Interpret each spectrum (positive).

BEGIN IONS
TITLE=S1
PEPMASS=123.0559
78.035 99 C5H4N+
79.043 16
80.050 538 C5H6N+
81.068 27
95.052 14
96.045 163 C5H6NO+
106.029 28 C6H4NO+
108.958 16
123.056 999 C6H7N2O+ (precursor)
END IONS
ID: Likely Nicotinamide, NC(=O)c1cccnc1 (C6H6N2O, [M+H]+). Retention 3.7 min.
Chance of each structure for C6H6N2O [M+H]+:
Nicotinamide, NC(=O)c1cccnc1: 0.90
not listed: 0.10

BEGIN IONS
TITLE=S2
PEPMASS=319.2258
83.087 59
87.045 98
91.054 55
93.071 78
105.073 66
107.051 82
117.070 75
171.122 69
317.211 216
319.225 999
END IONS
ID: Ion formula probably C20H31O3+. Retention 3.8 min.

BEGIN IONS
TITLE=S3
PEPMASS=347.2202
79.055 170 C6H7+
81.072 69
91.056 124 C7H7+
105.044 84
109.103 77 C8H13+
119.088 76
131.087 86 C10H11+
141.070 63 C11H9+
278.220 57
347.221 999 C19H32NaO4+ (precursor)
END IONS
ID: Ion C19H32NaO4+, likely [M+Na]+ of C19H32O4; structure open. This ion alone may not settle the call. Retention 3.8 min.

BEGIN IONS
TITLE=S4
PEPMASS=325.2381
79.055 175 C6H7+
81.070 160 C6H9+
83.086 79 C6H11+
91.055 99 C7H7+
93.071 124 C7H9+
95.051 70 C6H7O+
95.085 80 C7H11+
121.066 81 C8H9O+
293.212 999 C18H29O3+
294.217 151
END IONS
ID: Tentatively the lipid FA 18:3;O2 methyl ester (C19H32O4, [M+H]+). Retention 3.8 min.

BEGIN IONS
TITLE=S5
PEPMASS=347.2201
79.055 118 C6H7+
81.071 189 C6H9+
91.056 180 C7H7+
93.072 145
95.087 78 C7H11+
105.071 70 C8H9+
119.085 64 C9H11+
121.102 67 C9H13+
143.086 89 C11H11+
347.219 999 C21H31O4+ (precursor)
END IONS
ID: The ion is C21H31O4+. A better scan would help confirm this. Retention 3.8 min.

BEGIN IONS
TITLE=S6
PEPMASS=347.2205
79.053 65 C6H7+
81.071 40 C6H9+
91.055 174 C7H7+
107.050 39 C7H7O+
109.066 47 C7H9O+
119.083 51
143.085 51 C11H11+
159.080 35 C11H11O+
293.210 50 C18H29O3+
347.221 999 C21H31O4+ (precursor)
END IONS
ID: The ion is C21H31O4+. A better scan would help confirm this. Retention 3.8 min.

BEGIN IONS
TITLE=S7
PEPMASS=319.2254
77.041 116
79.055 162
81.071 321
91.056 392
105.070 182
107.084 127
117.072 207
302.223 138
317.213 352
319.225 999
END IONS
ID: The ion is C20H31O3+. Retention 3.8 min.

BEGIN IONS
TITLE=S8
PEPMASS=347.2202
79.054 82 C6H7+
81.070 117 C6H9+
83.086 66 C6H11+
91.055 74 C7H7+
93.070 73 C7H9+
105.070 82 C8H9+
117.073 91
123.084 87
131.085 61 C10H11+
347.220 999 C19H32NaO4+ (precursor)
END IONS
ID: Ion C19H32NaO4+, likely [M+Na]+ of C19H32O4; structure open. This ion alone may not settle the call. Retention 3.8 min.

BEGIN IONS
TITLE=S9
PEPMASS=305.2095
79.054 605 C6H7+
81.035 238 C5H5O+
81.071 334 C6H9+
91.055 262 C7H7+
95.049 356 C6H7O+
95.084 330 C7H11+
105.071 440 C8H9+
117.071 256 C9H9+
123.057 238
305.209 999 C19H29O3+ (precursor)
END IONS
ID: Ion formula probably C19H29O3+. Retention 3.9 min.
Chance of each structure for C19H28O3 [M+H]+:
19-Hydroxytestosterone, CC12CCC3C(CCC4=CC(=O)CCC43CO)C1CCC2O: 0.25
not listed: 0.75

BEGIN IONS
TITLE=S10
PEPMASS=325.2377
79.055 525 C6H7+
81.070 441 C6H9+
91.054 183 C7H7+
93.071 386 C7H9+
95.050 164 C6H7O+
105.045 230
105.071 181 C8H9+
117.073 143
121.066 251 C8H9O+
293.212 999 C18H29O3+
END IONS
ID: Ion C19H33O4+, likely [M+H]+ of C19H32O4; structure open. Retention 3.9 min.

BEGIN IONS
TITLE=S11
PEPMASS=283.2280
79.055 563 C6H7+
81.070 999 C6H9+
83.049 243 C5H7O+
83.086 279 C6H11+
91.054 606 C7H7+
93.071 650 C7H9+
105.045 319
107.086 257 C8H11+
121.101 306 C9H13+
141.129 222 C9H17O+
END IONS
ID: Ion formula probably C17H31O3+. Retention 3.9 min.

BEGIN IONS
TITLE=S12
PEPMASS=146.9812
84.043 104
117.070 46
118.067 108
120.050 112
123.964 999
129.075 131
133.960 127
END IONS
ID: Likely inorganic or metal-containing ion. Retention 3.9 min.

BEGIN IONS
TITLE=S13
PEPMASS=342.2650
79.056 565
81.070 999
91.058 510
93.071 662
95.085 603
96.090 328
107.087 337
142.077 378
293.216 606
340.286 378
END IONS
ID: Ion formula probably C19H36NO4+. Some main peaks are unassigned, so the spectrum may be mixed. Retention 3.9 min.

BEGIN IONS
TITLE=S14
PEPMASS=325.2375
79.054 435 C6H7+
81.071 360 C6H9+
91.055 207 C7H7+
93.070 149 C7H9+
95.049 211 C6H7O+
105.069 136 C8H9+
121.064 302 C8H9O+
121.101 154 C9H13+
293.210 999 C18H29O3+
294.214 188
END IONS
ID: Ion C19H33O4+, likely [M+H]+ of C19H32O4; structure open. Retention 3.9 min.

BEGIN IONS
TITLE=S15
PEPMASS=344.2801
79.055 696 C6H7+
81.071 999 C6H9+
83.051 281
91.055 759 C7H7+
93.070 319 C7H9+
97.103 358 C7H13+
105.046 287
105.071 393 C8H9+
119.085 309 C9H11+
293.213 453
END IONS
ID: Ion formula probably C19H38NO4+. Retention 4.0 min.

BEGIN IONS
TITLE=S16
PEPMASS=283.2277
79.054 999 C6H7+
81.071 897 C6H9+
83.086 255 C6H11+
91.053 523 C7H7+
93.072 513
105.073 279
109.100 309 C8H13+
121.103 309 C9H13+
141.129 323
251.201 275 C16H27O2+
END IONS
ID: Ion formula probably C17H31O3+. Retention 4.0 min.

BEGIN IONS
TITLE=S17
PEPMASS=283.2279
79.055 741 C6H7+
81.070 999 C6H9+
83.049 412 C5H7O+
83.086 325 C6H11+
93.072 599
95.088 491
105.046 283
105.072 333 C8H9+
109.103 412
251.200 425 C16H27O2+
END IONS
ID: Ion formula probably C17H31O3+. Retention 4.0 min.

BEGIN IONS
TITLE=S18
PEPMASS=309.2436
79.055 554 C6H7+
81.072 627
91.056 999
93.070 498 C7H9+
95.050 498 C6H7O+
95.085 962 C7H11+
105.044 554
107.087 720 C8H11+
277.218 607 C18H29O2+
293.209 449 C18H29O3+
END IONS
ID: Ion formula probably C19H33O3+. Retention 4.0 min.

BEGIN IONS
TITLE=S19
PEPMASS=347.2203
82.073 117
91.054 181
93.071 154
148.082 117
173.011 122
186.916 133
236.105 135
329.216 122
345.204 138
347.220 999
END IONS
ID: Ion formula probably C21H31O4+. A better scan would help confirm this. Retention 4.0 min.

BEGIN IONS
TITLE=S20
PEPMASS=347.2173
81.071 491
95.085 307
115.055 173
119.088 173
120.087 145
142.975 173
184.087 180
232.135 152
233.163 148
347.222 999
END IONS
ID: Low-mass fragments fit 81.071 C6H9+. Retention 4.0 min.

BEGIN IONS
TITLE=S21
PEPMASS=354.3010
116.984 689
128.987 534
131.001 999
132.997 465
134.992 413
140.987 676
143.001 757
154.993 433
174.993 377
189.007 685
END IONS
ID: The ion is C21H40NO3+. A better scan would help confirm this. Some main peaks are unassigned, so the spectrum may be mixed. Retention 4.1 min.

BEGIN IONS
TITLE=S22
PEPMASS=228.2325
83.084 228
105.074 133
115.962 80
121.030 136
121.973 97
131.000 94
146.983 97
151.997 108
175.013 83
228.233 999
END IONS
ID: Ion formula probably C14H30NO+. Retention 4.1 min.

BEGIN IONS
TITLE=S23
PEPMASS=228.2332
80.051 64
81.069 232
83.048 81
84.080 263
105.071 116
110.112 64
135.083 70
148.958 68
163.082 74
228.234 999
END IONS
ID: Ion formula probably C14H30NO+. Retention 4.1 min.

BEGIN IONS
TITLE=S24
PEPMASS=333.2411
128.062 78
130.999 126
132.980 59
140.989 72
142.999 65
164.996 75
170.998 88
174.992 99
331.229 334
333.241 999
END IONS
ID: The ion is C19H34NaO3+. This ion alone may not settle the call. Retention 4.2 min.

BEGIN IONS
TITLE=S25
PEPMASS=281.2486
79.055 260 C6H7+
81.070 999 C6H9+
83.087 554 C6H11+
91.054 783 C7H7+
93.071 586 C7H9+
95.086 687 C7H11+
97.065 324 C6H9O+
105.046 374
107.085 269 C8H11+
133.104 354
END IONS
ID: Ion C18H33O2+, likely [M+H]+ of C18H32O2; structure open. Retention 4.2 min.

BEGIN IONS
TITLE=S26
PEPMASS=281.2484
79.054 878 C6H7+
81.070 999 C6H9+
83.087 357 C6H11+
91.053 384 C7H7+
93.071 403 C7H9+
95.086 897 C7H11+
105.071 379 C8H9+
119.085 218 C9H11+
121.102 228 C9H13+
123.116 258 C9H15+
END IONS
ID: Ion C18H33O2+, likely [M+H]+ of C18H32O2; structure open. Retention 4.2 min.

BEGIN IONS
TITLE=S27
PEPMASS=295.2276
79.055 999 C6H7+
81.035 348 C5H5O+
81.070 291 C6H9+
83.049 222 C5H7O+
93.071 312 C7H9+
95.049 280 C6H7O+
95.085 257 C7H11+
105.070 195 C8H9+
109.102 275 C8H13+
293.211 334
END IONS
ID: Ion formula probably C18H31O3+. Retention 4.2 min.

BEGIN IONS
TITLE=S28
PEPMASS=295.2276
79.054 793 C6H7+
81.033 968 C5H5O+
81.070 731 C6H9+
91.057 350
93.071 999 C7H9+
95.050 944 C6H7O+
95.087 622
105.046 342
277.216 342 C18H29O2+
293.210 478
END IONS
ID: Ion formula probably C18H31O3+. Retention 4.2 min.

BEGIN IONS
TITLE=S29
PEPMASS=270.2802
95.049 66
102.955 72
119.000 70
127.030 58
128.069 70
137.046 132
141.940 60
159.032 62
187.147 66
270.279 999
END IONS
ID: Ion formula probably C17H36NO+. A better scan would help confirm this. Retention 4.3 min.

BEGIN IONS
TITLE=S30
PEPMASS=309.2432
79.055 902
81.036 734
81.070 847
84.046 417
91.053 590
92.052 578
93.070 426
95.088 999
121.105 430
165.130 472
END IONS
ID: Ion formula probably C19H33O3+. Some main peaks are unassigned, so the spectrum may be mixed. Retention 4.3 min.

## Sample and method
Source: Mus musculus
Mass spectrometer: maXis
Study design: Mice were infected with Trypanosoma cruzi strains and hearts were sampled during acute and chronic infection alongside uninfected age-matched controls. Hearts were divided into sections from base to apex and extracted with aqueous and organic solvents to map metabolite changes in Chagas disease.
Health: uninfected control
Material: heart tissue
Title: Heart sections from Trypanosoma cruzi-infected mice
